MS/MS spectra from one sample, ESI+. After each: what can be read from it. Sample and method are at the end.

{"spectrum": "S1", "parent_mz": 332.2068, "collision_energy": 30, "peakList": {"59.071": 531, "88.112": [1000, "C5H14N+"], "128.851": 544, "169.086": [747, "C9H13O3+"]}}
Result: Ion formula probably C16H30NO6+. This ion alone may not settle the call. (p = 0.78) The spectrum may be mixed. Observed at 3.7 min.

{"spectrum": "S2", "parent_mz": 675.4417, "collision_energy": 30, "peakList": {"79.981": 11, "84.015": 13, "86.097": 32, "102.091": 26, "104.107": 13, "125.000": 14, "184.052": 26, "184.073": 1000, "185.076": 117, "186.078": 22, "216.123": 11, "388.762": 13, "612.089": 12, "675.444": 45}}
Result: Ion formula probably C35H65NO9P+. What was isolated is the M+1 isotope of that ion. (p = 0.82). Observed at 3.7 min.

{"spectrum": "S3", "parent_mz": 334.1860, "charge": "1+", "collision_energy": 30, "peakList": {"97.065": [1000, "C6H9O+"], "101.060": [935, "C5H9O2+"], "109.065": [386, "C7H9O+"], "113.060": [484, "C6H9O2+"], "131.070": [575, "C6H11O3+"], "253.089": 349}}
Result: Likely formula C15H24O7 ([M+NH4]+, ion C15H28NO7+). (p = 0.78). Observed at 3.7 min.

{"spectrum": "S4", "parent_mz": 318.1910, "charge": "1+", "collision_energy": 30, "peakList": {"55.938": 394, "97.065": [1000, "C6H9O+"], "99.044": [976, "C5H7O2+"], "113.060": [491, "C6H9O2+"], "115.075": [609, "C6H11O2+"], "165.025": 368}}
Result: Ion formula probably C15H28NO6+. (p = 0.87). Observed at 3.7 min.

{"spectrum": "S5", "parent_mz": 392.2278, "charge": "1+", "collision_energy": 30, "peakList": {"59.049": [298, "C3H7O+"], "88.112": [667, "C5H14N+"], "97.065": [337, "C6H9O+"], "99.044": [373, "C5H7O2+"], "113.060": [340, "C6H9O2+"], "149.024": [1000, "C8H5O3+"], "239.055": 294}}
Result: Ion formula probably C18H34NO8+. (p = 0.80) The spectrum may be mixed. Observed at 3.7 min.

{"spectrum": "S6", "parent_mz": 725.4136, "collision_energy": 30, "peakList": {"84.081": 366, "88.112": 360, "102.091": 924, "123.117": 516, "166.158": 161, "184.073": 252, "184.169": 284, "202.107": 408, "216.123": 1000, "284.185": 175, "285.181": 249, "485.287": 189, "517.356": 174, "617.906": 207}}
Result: Fragments with one fitting formula: 166.158 C11H20N+, 123.117 C9H15+, 102.091 C5H12NO+, 88.112 C5H14N+, 84.081 C5H10N+. Possible markers: 84.081 (lysine or pipecolate immonium). Tentative formulas, best first: C37H62N2O10P+ (score 0.22, explains 88%). The spectrum may be mixed. Observed at 3.7 min.

{"spectrum": "S7", "parent_mz": 828.5390, "collision_energy": 30, "peakList": {"104.107": 12, "125.000": 23, "184.073": [1000, "C5H15NO4P+"], "185.077": 33}}
Result: Tentatively CCCCCC=CCC1C(=CC2OC2CCCC(=O)OC(COC(=O)CCCCCCCCCCCCCCC)COP(=O)([O-])OCC[N+](C)(C)C)C(=O)CC1O or a related isomer (C44H78NO11P, [M+H]+). Likely class: Glycerophospholipids. (p = 0.50). Observed at 3.7 min.
Possible structures for C44H78NO11P [M+H]+ (probability): CCCCCC=CCC1C(=CC2OC2CCCC(=O)OC(COC(=O)CCCCCCCCCCCCCCC)COP(=O)([O-])OCC[N+](C)(C)C)C(=O)CC1O: 0.41; CCCCCCC=CCCCCCCCC(=O)OCC(COP(=O)([O-])OCC[N+](C)(C)C)OC(=O)CCCC=CCC1C(=O)CC(O)C1C=CC(O)CCCCC: 0.03; not listed: 0.56

{"spectrum": "S8", "parent_mz": 290.1598, "collision_energy": 30, "peakList": {"62.931": 281, "127.076": [410, "C7H11O2+"], "169.086": [1000, "C9H13O3+"], "171.966": 271, "185.117": [344, "C10H17O3+"], "242.158": 327}}
Result: Likely formula C13H20O6 ([M+NH4]+, ion C13H24NO6+). A better scan would help confirm this. (p = 0.88). Observed at 3.7 min.

{"spectrum": "S9", "parent_mz": 690.4340, "charge": "1+", "collision_energy": 30, "peakList": {"86.096": 28, "124.999": 18, "184.073": [1000, "C5H15NO4P+"], "185.077": 20, "690.431": [51, "C35H65NO10P+ (precursor)"]}}
Result: A weak lead: PS 29:2, C35H64NO10P, [M+H]+. (p = 0.56). Observed at 3.7 min.

{"spectrum": "S10", "parent_mz": 660.4236, "collision_energy": 30, "peakList": {"86.096": 31, "93.070": 14, "104.107": 15, "184.051": 27, "184.073": [1000, "C5H15NO4P+"], "185.077": 23, "598.352": 28, "601.307": 12}}
Result: A weak lead: PS O-28:3, C34H62NO9P, [M+H]+. A better scan would help confirm this. (p = 0.67). Observed at 3.7 min.

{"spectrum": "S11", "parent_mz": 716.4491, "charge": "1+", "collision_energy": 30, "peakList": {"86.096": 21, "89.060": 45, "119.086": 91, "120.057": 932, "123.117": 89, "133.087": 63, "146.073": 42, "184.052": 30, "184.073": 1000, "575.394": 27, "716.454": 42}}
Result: Fragments with one fitting formula: 123.117 C9H15+, 119.086 C9H11+. The spectrum may be mixed. Observed at 3.7 min.

{"spectrum": "S12", "parent_mz": 866.5157, "collision_energy": 30, "peakList": {"104.107": 17, "184.073": [1000, "C5H15NO4P+"], "185.077": 33, "337.118": 12, "363.109": 14, "683.448": 35, "807.441": 14, "807.835": 13, "866.523": [36, "C46H77NO12P+ (precursor)"]}}
Result: Ion formula probably C46H77NO12P+. (p = 0.62). Observed at 3.7 min.
Possible structures for C46H76NO12P [M+H]+ (probability): CCC=CCC(O)C=CC=CC=CC=CC(O)C(O)CCCC(=O)OCC(COP(=O)([O-])OCC[N+](C)(C)C)OC(=O)CCCCCCCCc1oc(CCC)c(C)c1C: 0.22; CCC=CCC(O)C=CC=CC=CC=CC(O)C(O)CCCC(=O)OC(COC(=O)CCCCCCCCc1oc(CCC)c(C)c1C)COP(=O)([O-])OCC[N+](C)(C)C: 0.20; not listed: 0.58

{"spectrum": "S13", "parent_mz": 702.4330, "collision_energy": 30, "peakList": {"75.932": 14, "86.096": 38, "89.060": 66, "98.108": 17, "104.107": 18, "133.086": 63, "177.112": 23, "184.073": 1000, "185.077": 47, "432.325": 15, "459.307": 32, "519.367": [58, "C31H51O6+"], "525.379": 16, "643.368": 22}}
Result: Ion formula probably C34H66NNaO10P+. This ion alone may not settle the call. (p = 0.73). Observed at 3.7 min.

{"spectrum": "S14", "parent_mz": 634.4077, "charge": "1+", "collision_energy": 30, "peakList": {"86.096": 22, "125.000": 11, "184.073": [1000, "C5H15NO4P+"], "185.077": 12, "634.406": [46, "C32H61NO9P+ (precursor)"]}}
Result: A weak lead: PC 24:2;O, C32H60NO9P, [M+H]+. (p = 0.85). Observed at 3.7 min.

{"spectrum": "S15", "parent_mz": 648.4236, "charge": "1+", "collision_energy": 30, "peakList": {"84.081": 14, "86.096": 20, "184.073": [1000, "C5H15NO4P+"], "185.077": 15, "353.307": 31, "507.368": 21, "648.427": [49, "C33H63NO9P+ (precursor)"]}}
Result: Ion formula probably C33H63NO9P+. Likely class: Glycerophospholipids. A better scan would help confirm this. (p = 0.74). Observed at 3.7 min.

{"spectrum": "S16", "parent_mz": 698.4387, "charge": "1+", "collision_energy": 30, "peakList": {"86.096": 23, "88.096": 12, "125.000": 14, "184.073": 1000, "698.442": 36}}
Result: Ion formula probably C35H66NNaO9P+. This ion alone may not settle the call. (p = 0.88). Observed at 3.7 min.

{"spectrum": "S17", "parent_mz": 399.3102, "charge": "1+", "collision_energy": 30, "peakList": {"85.911": 144, "95.086": [223, "C7H11+"], "109.101": [247, "C8H13+"], "117.054": [725, "C5H9O3+"], "135.117": [175, "C10H15+"], "139.052": 135, "339.289": [405, "C21H39O3+ loss of C2H4O2"], "346.856": 168, "381.300": [310, "C23H41O4+ loss of H2O"], "399.308": [1000, "C23H43O5+ (precursor)"]}}
Result: Ion formula probably C23H43O5+. Observed at 3.7 min.

{"spectrum": "S18", "parent_mz": 376.2329, "collision_energy": 30, "peakList": {"56.004": 674, "62.080": 621, "88.112": [875, "C5H14N+"], "97.065": [942, "C6H9O+"], "99.044": [976, "C5H7O2+"], "101.059": [742, "C5H9O2+"], "111.043": 637, "113.060": [1000, "C6H9O2+"], "119.010": 678, "161.023": [710, "C9H5O3+"]}}
Result: Ion formula probably C18H34NO7+. A better scan would help confirm this. (p = 0.70). Observed at 3.8 min.

{"spectrum": "S19", "parent_mz": 452.3945, "charge": "1+", "collision_energy": 30, "peakList": {"89.060": 1000, "98.950": 269, "102.128": 678, "133.086": 797, "151.099": [271, "C9H13NO+•"], "239.149": [912, "C10H23O6+"], "375.252": 285}}
Result: Ion formula probably C24H54NO6+. (p = 0.85) The spectrum may be mixed. Observed at 3.8 min.

{"spectrum": "S20", "parent_mz": 744.4809, "charge": "1+", "collision_energy": 30, "peakList": {"86.097": 30, "184.073": [1000, "C5H15NO4P+"], "185.078": 27, "220.216": 19, "561.373": 46, "685.381": 36}}
Result: Likely formula C39H70NO10P ([M+H]+, ion C39H71NO10P+). Likely class: Glycerophospholipids. (p = 0.88). Observed at 3.8 min.

{"spectrum": "S21", "parent_mz": 842.5182, "collision_energy": 30, "peakList": {"104.107": 15, "115.874": 14, "123.117": 14, "163.089": 12, "184.052": 28, "184.073": [1000, "C5H15NO4P+"], "185.078": 27, "267.904": 15, "339.290": 14, "456.278": 15, "659.432": 31, "802.015": 15, "842.523": [43, "C44H77NO12P+ (precursor)"]}}
Result: Ion formula probably C44H77NO12P+. (p = 0.58). Observed at 3.8 min.
Possible structures for C44H76NO12P [M+H]+ (probability): CCCCCC(O)C=CC1C(O)CC(O)C1CC=CCC(=O)OCC(COP(=O)([O-])OCC[N+](C)(C)C)OC(=O)CCCCCCCCc1oc(CCC)c(C)c1C: 0.13; CCCCCC(O)C=CC1C(O)CC(O)C1CC=CCC(=O)OC(COC(=O)CCCCCCCCc1oc(CCC)c(C)c1C)COP(=O)([O-])OCC[N+](C)(C)C: 0.11; not listed: 0.76

{"spectrum": "S22", "parent_mz": 540.4468, "collision_energy": 30, "peakList": {"89.060": 687, "102.055": 737, "102.091": 704, "123.117": [912, "C9H15+"], "133.086": 714, "184.134": [383, "C10H18NO2+"], "184.169": [687, "C11H22NO+"], "202.107": [871, "C9H16NO4+"], "284.184": [523, "C15H26NO4+"], "285.183": 619, "325.723": 379, "334.728": 1000, "335.228": 527, "375.769": 371}}
Result: Composition C28H62NO8+; not identified further. Likely class: Organooxygen compounds. A better scan would help confirm this. (p = 0.97) The spectrum may be mixed. Observed at 3.8 min.

{"spectrum": "S23", "parent_mz": 646.4079, "collision_energy": 30, "peakList": {"184.073": [1000, "C5H15NO4P+"], "224.922": 46, "356.161": [59, "C17H27NO5P+"], "505.381": [61, "C31H54O3P+"], "551.327": 50}}
Result: Ion formula probably C33H61NO9P+. (p = 0.72). Observed at 3.8 min.

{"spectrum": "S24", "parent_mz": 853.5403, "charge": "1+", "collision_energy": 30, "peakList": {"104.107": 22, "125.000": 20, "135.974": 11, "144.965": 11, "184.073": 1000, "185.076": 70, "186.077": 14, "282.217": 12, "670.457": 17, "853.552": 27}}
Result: Ion formula probably C46H79NO11P+. What was isolated is the M+1 isotope of that ion. (p = 0.78). Observed at 3.8 min.

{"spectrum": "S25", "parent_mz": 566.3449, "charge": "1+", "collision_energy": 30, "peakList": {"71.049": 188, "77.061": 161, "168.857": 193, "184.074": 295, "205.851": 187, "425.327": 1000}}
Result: Mass differences fit C2H8NO4P to 425.327. Fragments with one fitting formula: 71.049 C4H7O+. Observed at 3.8 min.

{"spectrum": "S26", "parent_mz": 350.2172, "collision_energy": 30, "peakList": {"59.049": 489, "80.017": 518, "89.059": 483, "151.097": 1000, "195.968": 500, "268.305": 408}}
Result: Ion formula probably C16H32NO7+. A better scan would help confirm this. Observed at 3.8 min.

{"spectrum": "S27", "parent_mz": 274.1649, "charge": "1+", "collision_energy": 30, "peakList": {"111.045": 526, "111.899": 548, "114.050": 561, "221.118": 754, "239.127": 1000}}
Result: Ion formula probably C13H24NO5+. Observed at 3.8 min.

{"spectrum": "S28", "parent_mz": 362.2173, "charge": "1+", "collision_energy": 30, "peakList": {"51.915": 403, "97.065": [694, "C6H9O+"], "99.044": [1000, "C5H7O2+"], "213.141": 422, "348.103": 459}}
Result: Ion formula probably C17H32NO7+. A better scan would help confirm this. (p = 0.76). Observed at 3.8 min.
Possible structures for C17H28O7 [M+NH4]+ (probability): [6-oxo-6-(2-prop-2-enoyloxyethoxy)hexyl] 6-hydroxyhexanoate, C=CC(=O)OCCOC(=O)CCCCCOC(=O)CCCCCO: 0.28; not listed: 0.72

{"spectrum": "S29", "parent_mz": 606.3766, "charge": "1+", "collision_energy": 30, "peakList": {"86.096": 33, "124.075": 28, "167.115": 23, "184.052": 38, "184.073": [1000, "C5H15NO4P+"], "185.078": 36, "208.006": 25, "245.946": 29, "278.927": 28, "286.784": 28, "327.291": 57, "339.288": 35, "381.354": 27, "465.359": 75}}
Result: Ion formula probably C30H57NO9P+. (p = 0.71). Observed at 3.8 min.

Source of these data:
Organism or sample type: Caenorhabditis elegans
Acquired on: Thermo Orbitrap ID-X Tribrid
Method: positive mode lipidomics, C18
Medium: NGM plates with OP50, 51 mM NaCl
Genotype: osm-8(dr170) mutant
Time: day 1 adult
Material: whole worms (day 1 adults)
Sample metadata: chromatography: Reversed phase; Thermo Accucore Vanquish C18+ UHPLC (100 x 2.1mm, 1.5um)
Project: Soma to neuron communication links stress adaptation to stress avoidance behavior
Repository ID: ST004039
